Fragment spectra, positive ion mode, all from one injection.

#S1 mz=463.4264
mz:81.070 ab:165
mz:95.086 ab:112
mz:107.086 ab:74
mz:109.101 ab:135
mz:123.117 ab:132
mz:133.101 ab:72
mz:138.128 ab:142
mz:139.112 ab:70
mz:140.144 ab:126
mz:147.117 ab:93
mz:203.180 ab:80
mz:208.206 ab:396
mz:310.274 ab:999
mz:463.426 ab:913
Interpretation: By mass alone: 147.117 C11H15+, 140.144 C9H18N+, 139.112 C9H15O+, 138.128 C9H16N+, 133.101 C10H13+, 123.117 C9H15+, 109.101 C8H13+, 107.086 C8H11+, 95.086 C7H11+, 81.070 C6H9+. No confident formula. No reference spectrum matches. It comes off at 5.6 min.

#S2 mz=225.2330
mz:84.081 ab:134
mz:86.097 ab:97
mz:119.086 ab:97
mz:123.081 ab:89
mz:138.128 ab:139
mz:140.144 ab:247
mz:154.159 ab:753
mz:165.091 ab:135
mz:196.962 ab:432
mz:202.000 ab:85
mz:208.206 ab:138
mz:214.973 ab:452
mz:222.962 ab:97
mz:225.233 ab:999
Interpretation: By mass alone: 154.159 C10H20N+, 140.144 C9H18N+, 138.128 C9H16N+, 86.097 C5H12N+, 84.081 C5H10N+. No confident formula. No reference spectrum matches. It comes off at 5.7 min.

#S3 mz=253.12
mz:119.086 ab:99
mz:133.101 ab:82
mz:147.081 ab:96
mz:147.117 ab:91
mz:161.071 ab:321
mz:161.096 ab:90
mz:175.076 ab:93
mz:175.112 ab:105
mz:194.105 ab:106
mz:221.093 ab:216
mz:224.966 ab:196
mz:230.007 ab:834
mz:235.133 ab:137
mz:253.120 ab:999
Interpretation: By mass alone: 147.117 C11H15+, 133.101 C10H13+, 119.086 C9H11+. No confident formula. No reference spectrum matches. It comes off at 5.7 min.

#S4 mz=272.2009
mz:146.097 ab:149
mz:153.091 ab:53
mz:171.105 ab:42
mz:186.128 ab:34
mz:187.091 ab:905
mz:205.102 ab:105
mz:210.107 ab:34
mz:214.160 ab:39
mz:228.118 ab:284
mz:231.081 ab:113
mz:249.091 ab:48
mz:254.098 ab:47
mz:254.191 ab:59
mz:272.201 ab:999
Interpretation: By mass alone: 146.097 C10H12N+. No confident formula. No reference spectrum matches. It comes off at 5.7 min.

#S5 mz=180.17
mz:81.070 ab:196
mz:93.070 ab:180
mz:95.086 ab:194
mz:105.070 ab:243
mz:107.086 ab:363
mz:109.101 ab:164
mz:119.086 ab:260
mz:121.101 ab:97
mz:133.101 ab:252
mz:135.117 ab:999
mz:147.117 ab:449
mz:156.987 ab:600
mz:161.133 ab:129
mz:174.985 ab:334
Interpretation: No confident formula. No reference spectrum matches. It comes off at 5.7 min.

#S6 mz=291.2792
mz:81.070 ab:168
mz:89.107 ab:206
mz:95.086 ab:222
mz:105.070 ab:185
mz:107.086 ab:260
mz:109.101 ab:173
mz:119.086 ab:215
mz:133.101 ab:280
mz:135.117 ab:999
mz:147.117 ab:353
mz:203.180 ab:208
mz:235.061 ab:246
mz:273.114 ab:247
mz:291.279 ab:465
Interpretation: By mass alone: 147.117 C11H15+, 135.117 C10H15+, 133.101 C10H13+, 119.086 C9H11+, 109.101 C8H13+, 107.086 C8H11+, 105.070 C8H9+, 95.086 C7H11+, 89.107 C4H13N2+, 81.070 C6H9+. No confident formula. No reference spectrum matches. It comes off at 5.7 min.

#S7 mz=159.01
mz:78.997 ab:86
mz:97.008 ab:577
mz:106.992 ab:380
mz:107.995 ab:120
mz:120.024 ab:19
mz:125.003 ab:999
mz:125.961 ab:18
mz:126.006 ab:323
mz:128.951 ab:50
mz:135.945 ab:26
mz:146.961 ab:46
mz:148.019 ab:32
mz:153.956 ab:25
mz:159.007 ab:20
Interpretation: Likely calcium adduct ion: CaC6H5N3+. (p = 0.62). It comes off at 5.7 min.

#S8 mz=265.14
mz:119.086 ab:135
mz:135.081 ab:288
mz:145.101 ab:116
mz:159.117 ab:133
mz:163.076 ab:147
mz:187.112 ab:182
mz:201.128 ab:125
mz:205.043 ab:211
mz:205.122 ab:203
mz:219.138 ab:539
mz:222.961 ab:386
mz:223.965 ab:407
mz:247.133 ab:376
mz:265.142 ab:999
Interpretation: No confident formula. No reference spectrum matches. It comes off at 5.7 min.

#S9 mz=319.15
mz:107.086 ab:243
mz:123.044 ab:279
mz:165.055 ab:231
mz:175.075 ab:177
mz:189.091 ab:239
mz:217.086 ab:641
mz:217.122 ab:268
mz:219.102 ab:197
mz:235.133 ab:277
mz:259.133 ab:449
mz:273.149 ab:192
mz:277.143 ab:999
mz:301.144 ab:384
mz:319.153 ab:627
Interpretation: By mass alone: 123.044 C7H7O2+, 107.086 C8H11+. No confident formula. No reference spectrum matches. It comes off at 5.8 min.

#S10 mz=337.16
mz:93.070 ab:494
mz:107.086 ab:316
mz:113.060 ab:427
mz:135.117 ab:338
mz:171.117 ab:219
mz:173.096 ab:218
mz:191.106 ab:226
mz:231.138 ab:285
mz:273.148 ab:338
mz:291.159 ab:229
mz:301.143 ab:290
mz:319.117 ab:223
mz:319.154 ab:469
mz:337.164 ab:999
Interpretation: Likely calcium adduct ion: CaC13H31NO4S+. This scan alone may not settle the call. (p = 0.69). It comes off at 5.8 min.

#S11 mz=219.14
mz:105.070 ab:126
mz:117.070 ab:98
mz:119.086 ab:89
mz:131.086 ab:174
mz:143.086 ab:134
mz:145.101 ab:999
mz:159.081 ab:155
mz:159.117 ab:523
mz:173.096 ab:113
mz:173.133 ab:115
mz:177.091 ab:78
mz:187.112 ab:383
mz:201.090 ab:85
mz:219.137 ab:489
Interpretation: By mass alone: 173.133 C13H17+, 159.117 C12H15+, 145.101 C11H13+, 143.086 C11H11+, 131.086 C10H11+, 119.086 C9H11+, 117.070 C9H9+, 105.070 C8H9+. No confident formula. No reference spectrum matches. It comes off at 5.9 min.

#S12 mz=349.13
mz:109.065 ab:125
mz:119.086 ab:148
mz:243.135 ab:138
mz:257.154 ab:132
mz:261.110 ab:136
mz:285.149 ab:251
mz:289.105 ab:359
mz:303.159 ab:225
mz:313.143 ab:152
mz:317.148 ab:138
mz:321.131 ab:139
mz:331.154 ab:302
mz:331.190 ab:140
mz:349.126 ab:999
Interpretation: Likely metal adduct ion. (p = 0.54). It comes off at 5.9 min.

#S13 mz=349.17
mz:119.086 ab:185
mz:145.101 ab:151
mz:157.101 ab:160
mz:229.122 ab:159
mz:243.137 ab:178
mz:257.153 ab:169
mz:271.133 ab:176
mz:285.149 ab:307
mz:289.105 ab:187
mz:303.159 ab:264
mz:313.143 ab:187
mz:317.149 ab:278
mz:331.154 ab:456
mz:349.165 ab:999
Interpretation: Likely calcium adduct ion: CaC15H32NO3Cl+. (p = 0.51). It comes off at 5.9 min.

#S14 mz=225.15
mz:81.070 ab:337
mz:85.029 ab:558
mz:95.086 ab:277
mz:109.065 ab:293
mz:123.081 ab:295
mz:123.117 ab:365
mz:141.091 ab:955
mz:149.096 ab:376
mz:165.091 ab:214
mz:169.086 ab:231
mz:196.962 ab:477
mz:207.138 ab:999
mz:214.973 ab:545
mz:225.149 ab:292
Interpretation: By mass alone: 149.096 C10H13O+, 141.091 C8H13O2+, 123.117 C9H15+, 123.081 C8H11O+, 109.065 C7H9O+, 95.086 C7H11+, 85.029 C4H5O2+, 81.070 C6H9+. No confident formula. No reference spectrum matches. It comes off at 5.9 min.

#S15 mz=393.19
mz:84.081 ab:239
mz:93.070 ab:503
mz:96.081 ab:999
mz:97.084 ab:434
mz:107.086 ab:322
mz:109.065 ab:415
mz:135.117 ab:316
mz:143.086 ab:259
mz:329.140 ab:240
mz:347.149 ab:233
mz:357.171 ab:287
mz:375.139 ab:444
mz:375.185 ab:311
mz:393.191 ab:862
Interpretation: By mass alone: 143.086 C11H11+, 135.117 C10H15+, 109.065 C7H9O+, 107.086 C8H11+, 96.081 C6H10N+, 93.070 C7H9+, 84.081 C5H10N+. No confident formula. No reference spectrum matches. It comes off at 6.0 min.

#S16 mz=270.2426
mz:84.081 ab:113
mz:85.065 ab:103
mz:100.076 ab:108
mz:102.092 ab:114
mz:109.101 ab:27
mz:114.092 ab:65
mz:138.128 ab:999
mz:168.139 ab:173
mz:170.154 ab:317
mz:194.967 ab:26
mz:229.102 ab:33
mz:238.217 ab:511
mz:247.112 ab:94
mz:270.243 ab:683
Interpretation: By mass alone: 170.154 C10H20NO+, 168.139 C10H18NO+, 138.128 C9H16N+, 114.092 C6H12NO+, 102.092 C5H12NO+, 100.076 C5H10NO+, 85.065 C5H9O+, 84.081 C5H10N+. No confident formula. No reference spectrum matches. It comes off at 6.0 min.

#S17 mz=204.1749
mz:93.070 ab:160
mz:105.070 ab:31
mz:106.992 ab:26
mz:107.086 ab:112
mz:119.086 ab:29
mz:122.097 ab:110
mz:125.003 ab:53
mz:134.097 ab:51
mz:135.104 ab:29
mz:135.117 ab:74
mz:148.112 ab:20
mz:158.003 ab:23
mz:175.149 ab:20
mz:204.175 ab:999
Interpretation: By mass alone: 148.112 C10H14N+, 135.117 C10H15+, 134.097 C9H12N+, 122.097 C8H12N+, 119.086 C9H11+, 107.086 C8H11+, 105.070 C8H9+, 93.070 C7H9+. No confident formula. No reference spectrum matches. It comes off at 6.0 min.

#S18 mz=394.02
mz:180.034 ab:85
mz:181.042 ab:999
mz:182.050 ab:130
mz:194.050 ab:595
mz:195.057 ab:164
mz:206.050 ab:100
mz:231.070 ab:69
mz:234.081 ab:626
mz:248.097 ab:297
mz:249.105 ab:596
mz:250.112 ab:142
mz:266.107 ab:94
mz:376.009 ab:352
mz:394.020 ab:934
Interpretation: No confident formula. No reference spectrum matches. It comes off at 6.1 min.

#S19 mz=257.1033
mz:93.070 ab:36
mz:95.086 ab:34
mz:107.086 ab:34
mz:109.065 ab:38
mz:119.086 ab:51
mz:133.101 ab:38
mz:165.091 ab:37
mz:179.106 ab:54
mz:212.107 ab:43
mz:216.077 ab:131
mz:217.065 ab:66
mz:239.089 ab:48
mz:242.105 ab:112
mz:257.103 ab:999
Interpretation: By mass alone: 133.101 C10H13+, 119.086 C9H11+, 109.065 C7H9O+, 107.086 C8H11+, 95.086 C7H11+, 93.070 C7H9+. No confident formula. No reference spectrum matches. It comes off at 6.1 min.

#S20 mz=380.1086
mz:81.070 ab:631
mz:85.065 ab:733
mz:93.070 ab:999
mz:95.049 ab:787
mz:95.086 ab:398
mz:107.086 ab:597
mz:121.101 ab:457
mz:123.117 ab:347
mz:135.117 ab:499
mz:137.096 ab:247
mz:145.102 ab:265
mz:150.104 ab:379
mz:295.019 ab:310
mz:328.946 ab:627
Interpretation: By mass alone: 145.102 C11H13+, 137.096 C9H13O+, 135.117 C10H15+, 123.117 C9H15+, 121.101 C9H13+, 107.086 C8H11+, 95.086 C7H11+, 95.049 C6H7O+, 93.070 C7H9+, 85.065 C5H9O+, 81.070 C6H9+. No confident formula. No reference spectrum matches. It comes off at 6.1 min.

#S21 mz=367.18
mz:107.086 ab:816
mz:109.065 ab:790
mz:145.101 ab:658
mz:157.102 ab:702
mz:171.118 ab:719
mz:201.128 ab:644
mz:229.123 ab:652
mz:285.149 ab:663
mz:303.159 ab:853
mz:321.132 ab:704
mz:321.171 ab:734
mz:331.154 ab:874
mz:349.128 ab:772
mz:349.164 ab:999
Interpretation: Likely calcium adduct ion: CaC18H31O5+. (p = 0.54). It comes off at 6.1 min.

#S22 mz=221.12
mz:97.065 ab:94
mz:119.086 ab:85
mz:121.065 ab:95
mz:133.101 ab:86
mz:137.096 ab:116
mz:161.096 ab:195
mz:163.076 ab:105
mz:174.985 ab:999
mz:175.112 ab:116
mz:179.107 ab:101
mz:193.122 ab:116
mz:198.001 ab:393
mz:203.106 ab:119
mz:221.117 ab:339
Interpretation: No confident formula. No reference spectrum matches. It comes off at 6.1 min.

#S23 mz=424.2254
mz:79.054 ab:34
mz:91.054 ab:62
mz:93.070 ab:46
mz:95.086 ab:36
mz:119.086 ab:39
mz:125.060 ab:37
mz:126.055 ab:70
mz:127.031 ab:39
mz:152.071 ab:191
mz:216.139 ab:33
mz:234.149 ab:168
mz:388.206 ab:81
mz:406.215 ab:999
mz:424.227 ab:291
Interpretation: By mass alone: 152.071 C8H10NO2+, 126.055 C6H8NO2+, 91.054 C7H7+. No confident formula. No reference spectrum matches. It comes off at 6.2 min.

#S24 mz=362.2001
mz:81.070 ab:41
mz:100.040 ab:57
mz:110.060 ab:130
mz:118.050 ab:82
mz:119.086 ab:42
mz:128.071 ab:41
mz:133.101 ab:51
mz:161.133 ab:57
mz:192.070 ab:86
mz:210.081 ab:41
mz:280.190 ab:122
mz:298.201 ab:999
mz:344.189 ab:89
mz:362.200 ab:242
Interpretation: By mass alone: 161.133 C12H17+, 133.101 C10H13+, 118.050 C4H8NO3+, 110.060 C6H8NO+, 100.040 C4H6NO2+. No confident formula. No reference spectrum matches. It comes off at 6.2 min.

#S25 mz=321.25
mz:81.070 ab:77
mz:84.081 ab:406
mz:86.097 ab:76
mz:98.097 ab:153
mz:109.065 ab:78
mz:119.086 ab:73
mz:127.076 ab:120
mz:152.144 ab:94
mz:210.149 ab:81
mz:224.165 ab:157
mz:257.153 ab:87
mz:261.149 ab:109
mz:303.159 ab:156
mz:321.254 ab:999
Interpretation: By mass alone: 152.144 C10H18N+, 127.076 C7H11O2+, 119.086 C9H11+, 109.065 C7H9O+, 98.097 C6H12N+, 86.097 C5H12N+, 84.081 C5H10N+, 81.070 C6H9+. No confident formula. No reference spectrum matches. It comes off at 6.2 min.

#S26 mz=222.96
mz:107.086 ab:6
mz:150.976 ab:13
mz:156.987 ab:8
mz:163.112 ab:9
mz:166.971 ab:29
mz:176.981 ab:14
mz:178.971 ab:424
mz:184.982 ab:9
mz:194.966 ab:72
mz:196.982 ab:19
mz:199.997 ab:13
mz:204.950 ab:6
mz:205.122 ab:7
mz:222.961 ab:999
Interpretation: Likely inorganic or metal-containing ion. (p = 0.80). It comes off at 6.3 min.

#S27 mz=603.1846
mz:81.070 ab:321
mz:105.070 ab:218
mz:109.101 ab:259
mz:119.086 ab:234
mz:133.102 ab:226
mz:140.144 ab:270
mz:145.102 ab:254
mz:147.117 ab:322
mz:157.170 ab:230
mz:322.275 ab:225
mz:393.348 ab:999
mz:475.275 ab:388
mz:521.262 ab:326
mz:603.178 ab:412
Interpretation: By mass alone: 157.170 C9H21N2+, 147.117 C11H15+, 145.102 C11H13+, 140.144 C9H18N+, 133.102 C10H13+, 119.086 C9H11+, 109.101 C8H13+, 105.070 C8H9+, 81.070 C6H9+. No confident formula. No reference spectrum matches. It comes off at 6.3 min.

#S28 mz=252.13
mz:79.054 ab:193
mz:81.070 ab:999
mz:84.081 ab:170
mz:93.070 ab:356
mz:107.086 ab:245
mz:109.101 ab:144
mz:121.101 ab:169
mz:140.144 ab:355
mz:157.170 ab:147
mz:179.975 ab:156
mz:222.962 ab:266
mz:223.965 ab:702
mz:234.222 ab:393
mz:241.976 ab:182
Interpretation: No confident formula. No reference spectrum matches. It comes off at 6.3 min.

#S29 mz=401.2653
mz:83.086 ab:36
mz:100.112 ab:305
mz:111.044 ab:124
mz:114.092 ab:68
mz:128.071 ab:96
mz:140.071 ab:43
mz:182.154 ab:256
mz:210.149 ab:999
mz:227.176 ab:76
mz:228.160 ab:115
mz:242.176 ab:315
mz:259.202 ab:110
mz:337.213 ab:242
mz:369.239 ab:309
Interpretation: By mass alone: 128.071 C6H10NO2+, 114.092 C6H12NO+, 111.044 C6H7O2+, 100.112 C6H14N+. No confident formula. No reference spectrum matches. It comes off at 6.3 min.

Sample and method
Study organism: Pseudonitzschia
Instrument: Q-Exactive
Run details: extract: unfiltered; setting: coastal seawater site; material: coastal seawater dissolved organic matter
Title: Pseudonitzschia Metabolomes
Keywords: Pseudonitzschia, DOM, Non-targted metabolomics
